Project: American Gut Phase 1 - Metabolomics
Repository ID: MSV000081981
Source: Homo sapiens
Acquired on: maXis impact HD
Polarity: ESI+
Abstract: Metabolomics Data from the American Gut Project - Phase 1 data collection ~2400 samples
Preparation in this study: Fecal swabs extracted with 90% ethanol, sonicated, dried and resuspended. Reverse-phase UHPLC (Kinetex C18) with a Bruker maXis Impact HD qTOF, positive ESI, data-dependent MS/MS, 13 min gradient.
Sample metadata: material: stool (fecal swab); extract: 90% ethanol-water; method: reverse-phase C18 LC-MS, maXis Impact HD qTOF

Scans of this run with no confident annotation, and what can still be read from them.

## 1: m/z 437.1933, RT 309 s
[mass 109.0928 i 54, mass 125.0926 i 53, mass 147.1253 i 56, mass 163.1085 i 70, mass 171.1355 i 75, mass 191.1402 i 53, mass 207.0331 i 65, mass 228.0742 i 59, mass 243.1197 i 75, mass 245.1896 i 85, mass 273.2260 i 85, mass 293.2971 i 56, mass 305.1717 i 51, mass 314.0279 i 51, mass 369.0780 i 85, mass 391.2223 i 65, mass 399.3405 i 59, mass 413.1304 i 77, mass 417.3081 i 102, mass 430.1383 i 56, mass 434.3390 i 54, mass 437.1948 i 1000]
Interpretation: Best ion formula, uncertain: C24H30NaO6+.

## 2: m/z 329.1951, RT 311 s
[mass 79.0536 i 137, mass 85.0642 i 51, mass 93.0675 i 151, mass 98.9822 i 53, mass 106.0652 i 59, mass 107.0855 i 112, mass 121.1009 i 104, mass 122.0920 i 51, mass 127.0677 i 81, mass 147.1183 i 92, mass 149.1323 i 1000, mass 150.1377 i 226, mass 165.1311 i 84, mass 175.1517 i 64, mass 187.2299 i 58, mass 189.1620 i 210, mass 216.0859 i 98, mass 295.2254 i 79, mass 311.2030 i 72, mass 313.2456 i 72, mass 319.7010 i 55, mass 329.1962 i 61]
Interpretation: Precursor loses C6H12O6 to 149.1323. Ion C17H29O6+, likely [M+H]+ of C17H28O6; structure open. A better scan would help confirm this. Estimated probability 0.88.

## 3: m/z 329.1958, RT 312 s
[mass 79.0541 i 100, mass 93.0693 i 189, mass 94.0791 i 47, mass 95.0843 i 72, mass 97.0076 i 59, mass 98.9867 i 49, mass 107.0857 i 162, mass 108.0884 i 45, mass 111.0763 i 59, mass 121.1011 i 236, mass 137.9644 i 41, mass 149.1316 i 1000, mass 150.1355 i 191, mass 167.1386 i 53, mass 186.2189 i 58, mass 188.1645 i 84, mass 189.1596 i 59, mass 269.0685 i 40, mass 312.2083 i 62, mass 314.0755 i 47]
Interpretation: Precursor loses C6H12O6 to 149.1316. Ion C17H29O6+, likely [M+H]+ of C17H28O6; structure open. A better scan would help confirm this. Estimated probability 0.88.

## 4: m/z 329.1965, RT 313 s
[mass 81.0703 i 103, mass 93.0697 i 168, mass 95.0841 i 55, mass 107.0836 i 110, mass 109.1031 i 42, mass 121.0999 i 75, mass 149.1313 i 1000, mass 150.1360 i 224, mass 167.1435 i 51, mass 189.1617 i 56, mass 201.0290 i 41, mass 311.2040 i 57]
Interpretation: Ion C17H29O6+, likely [M+H]+ of C17H28O6; structure open. A better scan would help confirm this. Estimated probability 0.88.

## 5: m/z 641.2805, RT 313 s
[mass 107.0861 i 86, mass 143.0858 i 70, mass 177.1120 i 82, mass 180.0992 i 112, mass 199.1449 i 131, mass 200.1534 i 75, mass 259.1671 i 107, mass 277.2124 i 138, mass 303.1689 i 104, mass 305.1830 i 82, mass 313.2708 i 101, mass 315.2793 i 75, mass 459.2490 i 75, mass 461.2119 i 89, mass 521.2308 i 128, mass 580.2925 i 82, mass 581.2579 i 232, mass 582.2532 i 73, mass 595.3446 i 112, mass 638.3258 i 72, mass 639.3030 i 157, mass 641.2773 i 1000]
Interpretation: Precursor loses C2H4O2 to 581.2579. Best ion formula, uncertain: C29H46NaO14+. A better scan would help confirm this. Estimated probability 0.68.

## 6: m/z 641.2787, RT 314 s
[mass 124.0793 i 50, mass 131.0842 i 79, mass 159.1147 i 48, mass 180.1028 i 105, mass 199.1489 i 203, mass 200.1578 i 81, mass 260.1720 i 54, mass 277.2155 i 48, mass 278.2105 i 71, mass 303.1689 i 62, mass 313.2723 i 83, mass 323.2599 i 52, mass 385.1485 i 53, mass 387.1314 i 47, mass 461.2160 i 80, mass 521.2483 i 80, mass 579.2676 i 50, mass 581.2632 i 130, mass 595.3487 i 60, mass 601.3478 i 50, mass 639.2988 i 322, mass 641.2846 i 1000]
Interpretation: Precursor loses C6H12O6 to 461.2160. Fragments with one fitting formula: 131.0842 C10H11+. No confident formula. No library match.

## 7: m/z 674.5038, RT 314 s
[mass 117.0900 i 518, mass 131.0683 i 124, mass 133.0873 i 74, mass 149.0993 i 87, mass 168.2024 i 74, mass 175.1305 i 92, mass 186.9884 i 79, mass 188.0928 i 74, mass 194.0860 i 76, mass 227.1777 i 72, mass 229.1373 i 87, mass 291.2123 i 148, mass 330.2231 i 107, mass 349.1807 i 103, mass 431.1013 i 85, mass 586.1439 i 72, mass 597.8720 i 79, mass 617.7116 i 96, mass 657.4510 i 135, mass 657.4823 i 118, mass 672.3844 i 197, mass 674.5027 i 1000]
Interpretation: Best ion formula, uncertain: C33H72NO12+. A better scan would help confirm this.

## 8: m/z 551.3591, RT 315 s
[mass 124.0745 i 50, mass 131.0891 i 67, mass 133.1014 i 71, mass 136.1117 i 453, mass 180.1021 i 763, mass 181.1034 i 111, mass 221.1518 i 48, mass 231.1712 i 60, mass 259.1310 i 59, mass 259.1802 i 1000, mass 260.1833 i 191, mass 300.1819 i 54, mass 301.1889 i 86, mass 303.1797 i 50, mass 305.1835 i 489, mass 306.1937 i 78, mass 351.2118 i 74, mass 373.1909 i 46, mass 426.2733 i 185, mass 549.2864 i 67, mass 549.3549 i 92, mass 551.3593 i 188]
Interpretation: Fragments with one fitting formula: 136.1117 C9H14N+, 133.1014 C10H13+. No confident formula. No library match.

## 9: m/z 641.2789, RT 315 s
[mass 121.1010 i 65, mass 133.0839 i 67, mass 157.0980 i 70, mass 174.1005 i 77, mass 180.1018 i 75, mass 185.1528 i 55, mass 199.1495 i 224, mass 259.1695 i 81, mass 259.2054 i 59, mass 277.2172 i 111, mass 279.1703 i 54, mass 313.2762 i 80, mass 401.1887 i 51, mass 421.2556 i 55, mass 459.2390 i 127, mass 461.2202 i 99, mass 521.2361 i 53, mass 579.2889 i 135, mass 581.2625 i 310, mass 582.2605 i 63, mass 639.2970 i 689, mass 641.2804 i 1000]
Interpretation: Best ion formula, uncertain: C29H46NaO14+. A better scan would help confirm this.

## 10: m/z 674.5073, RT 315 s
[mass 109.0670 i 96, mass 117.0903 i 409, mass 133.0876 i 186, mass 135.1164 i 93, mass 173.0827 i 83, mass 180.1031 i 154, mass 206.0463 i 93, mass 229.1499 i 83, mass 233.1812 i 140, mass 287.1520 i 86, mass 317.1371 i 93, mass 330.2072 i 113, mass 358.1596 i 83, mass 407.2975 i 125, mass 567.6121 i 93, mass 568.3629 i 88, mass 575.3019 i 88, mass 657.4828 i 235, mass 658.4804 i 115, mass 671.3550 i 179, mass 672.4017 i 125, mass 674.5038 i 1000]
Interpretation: Best ion formula, uncertain: C33H72NO12+. A better scan would help confirm this.

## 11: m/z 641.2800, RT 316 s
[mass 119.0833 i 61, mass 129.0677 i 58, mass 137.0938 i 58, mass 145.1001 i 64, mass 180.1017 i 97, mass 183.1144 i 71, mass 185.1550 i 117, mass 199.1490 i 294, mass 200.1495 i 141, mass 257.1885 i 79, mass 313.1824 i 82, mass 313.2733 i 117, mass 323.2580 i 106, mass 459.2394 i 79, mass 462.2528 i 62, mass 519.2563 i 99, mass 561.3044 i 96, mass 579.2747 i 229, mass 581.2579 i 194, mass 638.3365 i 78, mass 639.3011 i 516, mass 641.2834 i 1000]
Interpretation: Precursor loses C2H4O2 to 581.2579. Fragments with one fitting formula: 145.1001 C11H13+. No confident formula. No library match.

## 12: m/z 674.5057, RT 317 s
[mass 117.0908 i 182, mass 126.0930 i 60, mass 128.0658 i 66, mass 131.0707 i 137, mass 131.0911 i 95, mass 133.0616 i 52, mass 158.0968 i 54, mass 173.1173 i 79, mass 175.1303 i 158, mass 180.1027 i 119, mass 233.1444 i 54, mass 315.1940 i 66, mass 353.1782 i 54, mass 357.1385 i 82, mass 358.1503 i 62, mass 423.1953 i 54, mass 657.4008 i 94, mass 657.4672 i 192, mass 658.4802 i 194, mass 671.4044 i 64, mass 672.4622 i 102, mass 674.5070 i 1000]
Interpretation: Best ion formula, uncertain: C33H72NO12+. A better scan would help confirm this.

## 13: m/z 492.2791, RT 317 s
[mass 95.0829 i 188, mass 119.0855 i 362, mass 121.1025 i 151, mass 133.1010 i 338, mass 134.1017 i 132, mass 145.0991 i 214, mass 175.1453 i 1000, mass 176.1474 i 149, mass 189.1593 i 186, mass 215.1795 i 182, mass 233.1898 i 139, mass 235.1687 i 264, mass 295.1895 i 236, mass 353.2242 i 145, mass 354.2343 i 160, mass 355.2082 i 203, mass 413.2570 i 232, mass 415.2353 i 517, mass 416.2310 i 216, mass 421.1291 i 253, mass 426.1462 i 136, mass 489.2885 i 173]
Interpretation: Ion formula C23H42NO10+; adduct and structure open. A better scan would help confirm this.

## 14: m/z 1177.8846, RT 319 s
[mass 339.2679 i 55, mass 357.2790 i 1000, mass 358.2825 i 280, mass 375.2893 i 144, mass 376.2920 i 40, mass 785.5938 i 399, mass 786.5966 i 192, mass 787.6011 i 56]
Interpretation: Best ion formula, uncertain: C71H122N2O9P+. A better scan would help confirm this. Estimated probability 0.77.

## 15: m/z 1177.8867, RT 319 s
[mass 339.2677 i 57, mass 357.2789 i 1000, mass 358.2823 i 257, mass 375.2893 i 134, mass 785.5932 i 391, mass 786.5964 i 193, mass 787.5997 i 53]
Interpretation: Best ion formula, uncertain: C71H122N2O9P+. A better scan would help confirm this. Estimated probability 0.76.

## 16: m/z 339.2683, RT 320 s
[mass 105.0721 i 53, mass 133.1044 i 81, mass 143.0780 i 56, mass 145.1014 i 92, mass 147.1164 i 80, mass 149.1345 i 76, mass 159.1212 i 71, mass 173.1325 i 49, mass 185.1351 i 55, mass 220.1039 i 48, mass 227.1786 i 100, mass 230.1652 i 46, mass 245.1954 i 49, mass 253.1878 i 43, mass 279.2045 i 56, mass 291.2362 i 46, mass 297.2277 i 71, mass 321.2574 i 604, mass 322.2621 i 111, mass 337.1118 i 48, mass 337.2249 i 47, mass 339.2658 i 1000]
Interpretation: Precursor loses H2O to 321.2574. Best ion formula, uncertain: C24H35O+. Estimated probability 0.81.
Candidates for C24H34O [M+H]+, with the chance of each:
  CC12CCC3C(CCC4CC(=C5C=CC=C5)CCC43C)C1CCC2O (10%)
  none of these (90%)

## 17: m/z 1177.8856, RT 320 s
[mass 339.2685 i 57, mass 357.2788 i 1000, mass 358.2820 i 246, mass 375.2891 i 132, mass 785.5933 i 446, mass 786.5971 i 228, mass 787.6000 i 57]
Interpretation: Best ion formula, uncertain: C71H122N2O9P+. A better scan would help confirm this. Estimated probability 0.78.

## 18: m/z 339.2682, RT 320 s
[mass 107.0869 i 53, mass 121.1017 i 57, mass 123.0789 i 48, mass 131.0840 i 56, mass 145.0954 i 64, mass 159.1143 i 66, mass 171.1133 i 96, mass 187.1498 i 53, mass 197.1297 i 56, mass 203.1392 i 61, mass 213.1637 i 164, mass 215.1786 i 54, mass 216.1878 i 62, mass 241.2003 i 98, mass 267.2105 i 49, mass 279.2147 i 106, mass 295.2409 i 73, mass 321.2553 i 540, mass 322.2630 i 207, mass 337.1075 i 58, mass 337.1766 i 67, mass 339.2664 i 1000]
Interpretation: Best ion formula, uncertain: C24H35O+. Estimated probability 0.81.
Candidates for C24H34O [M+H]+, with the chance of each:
  CC12CCC3C(CCC4CC(=C5C=CC=C5)CCC43C)C1CCC2O (14%)
  C=C1C=C2CCC3C(CCC4(C)C3CCC43CCC(=O)C3)C2(C)CC1 (4%)
  C=C1CCCCC1=CC=C1CCCC2(C)C1CCC2C(C)C=CC=O (3%)
  none of these (79%)

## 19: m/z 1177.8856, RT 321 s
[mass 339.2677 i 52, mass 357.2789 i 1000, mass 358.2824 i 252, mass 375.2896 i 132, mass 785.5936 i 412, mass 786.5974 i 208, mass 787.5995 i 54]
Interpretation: Best ion formula, uncertain: C71H122N2O9P+. A better scan would help confirm this. Estimated probability 0.78.

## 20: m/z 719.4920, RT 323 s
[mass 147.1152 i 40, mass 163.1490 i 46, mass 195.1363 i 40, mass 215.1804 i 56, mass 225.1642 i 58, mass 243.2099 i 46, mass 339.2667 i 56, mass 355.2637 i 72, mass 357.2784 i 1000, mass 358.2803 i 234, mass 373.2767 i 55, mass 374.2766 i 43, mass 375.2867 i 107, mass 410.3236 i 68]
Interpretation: Best ion formula, uncertain: C36H72NaO12+. This ion alone may not settle the call. Estimated probability 0.62.

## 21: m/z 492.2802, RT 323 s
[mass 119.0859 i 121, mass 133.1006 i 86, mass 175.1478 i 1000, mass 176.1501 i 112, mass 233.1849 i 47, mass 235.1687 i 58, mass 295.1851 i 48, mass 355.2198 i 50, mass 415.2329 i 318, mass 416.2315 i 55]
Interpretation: Ion C23H42NO10+, likely [M+NH4]+ of C23H38O10; structure open. Class: Carboxylic acids and derivatives. Estimated probability 0.84.
Candidates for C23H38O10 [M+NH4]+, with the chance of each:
  (4,6,7,9-tetraacetyloxy-5-propyldecan-2-yl) acetate, CCCC(C(CC(C)OC(C)=O)OC(C)=O)C(OC(C)=O)C(CC(C)OC(C)=O)OC(C)=O (9%)
  CCCC(CC(CC(CC(CC(C)OC(C)=O)OC(C)=O)OC(C)=O)OC(C)=O)OC(C)=O (in silico) (5%)
  none of these (86%)

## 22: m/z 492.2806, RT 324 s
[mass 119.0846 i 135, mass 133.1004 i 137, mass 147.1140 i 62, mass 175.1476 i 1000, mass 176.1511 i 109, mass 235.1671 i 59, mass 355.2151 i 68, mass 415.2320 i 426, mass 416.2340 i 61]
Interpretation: Ion C23H42NO10+, likely [M+NH4]+ of C23H38O10; structure open. Estimated probability 0.85.
Candidates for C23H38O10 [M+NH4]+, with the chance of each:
  (4,6,7,9-tetraacetyloxy-5-propyldecan-2-yl) acetate, CCCC(C(CC(C)OC(C)=O)OC(C)=O)C(OC(C)=O)C(CC(C)OC(C)=O)OC(C)=O (9%)
  CCCC(CC(CC(CC(CC(C)OC(C)=O)OC(C)=O)OC(C)=O)OC(C)=O)OC(C)=O (in silico) (5%)
  none of these (86%)
